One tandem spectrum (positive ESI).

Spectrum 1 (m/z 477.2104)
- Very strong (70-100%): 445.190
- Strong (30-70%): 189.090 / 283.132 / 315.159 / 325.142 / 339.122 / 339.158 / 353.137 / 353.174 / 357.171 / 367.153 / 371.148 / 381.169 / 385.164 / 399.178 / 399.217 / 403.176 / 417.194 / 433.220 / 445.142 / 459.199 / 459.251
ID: C25H33O9+; most likely C25H32O9 as [M+H]+. No structure assigned. This scan alone may not settle the call. Observed at 460 s.

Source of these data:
Source given for the study: environmental samples
Instrument: Q Exactive
Run details: setting: California Current Ecosystem, deep water (>500 m); material: deep seawater dissolved organic matter
Data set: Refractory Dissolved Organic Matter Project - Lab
